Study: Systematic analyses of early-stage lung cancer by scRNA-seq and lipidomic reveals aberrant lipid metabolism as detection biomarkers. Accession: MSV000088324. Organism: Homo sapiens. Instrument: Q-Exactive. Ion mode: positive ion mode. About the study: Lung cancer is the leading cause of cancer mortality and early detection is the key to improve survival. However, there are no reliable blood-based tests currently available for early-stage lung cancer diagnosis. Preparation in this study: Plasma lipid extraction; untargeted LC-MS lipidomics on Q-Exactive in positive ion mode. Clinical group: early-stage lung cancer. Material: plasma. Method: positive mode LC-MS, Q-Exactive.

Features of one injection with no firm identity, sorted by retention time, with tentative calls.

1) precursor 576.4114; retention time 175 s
strong (>30%): 59.0613 89.0604 [C4H9O2+]
medium (5-30%): 57.0707 [C4H9+] 71.0864 [C5H11+] 88.1129 91.9297 121.0654 [C8H9O+] 133.0863 [C6H13O3+] 165.0913 [C10H13O2+] 177.1124 [C8H17O4+] 233.1899 [C16H25O+] 277.2163 [C18H29O2+] 559.3852 [C30H55O9+] 560.3859 576.4083 [C30H58NO9+ (precursor)]
weak (<5%): 447.2559 517.2518
The ion is C30H58NO9+. Confidence 1.00.

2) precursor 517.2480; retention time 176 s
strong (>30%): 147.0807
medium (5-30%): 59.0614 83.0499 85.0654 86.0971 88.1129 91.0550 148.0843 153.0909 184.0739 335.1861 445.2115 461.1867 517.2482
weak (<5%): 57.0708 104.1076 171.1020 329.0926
Mass differences fit C4H8 to 461.1867. Low-mass fragments fit 91.0550 C7H7+, 88.1129 C5H14N+, 86.0971 C5H12N+, 59.0614 C2H7N2+.

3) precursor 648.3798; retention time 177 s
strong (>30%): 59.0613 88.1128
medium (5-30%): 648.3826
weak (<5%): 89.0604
Low-mass fragments fit 88.1128 C5H14N+, 59.0613 C2H7N2+.
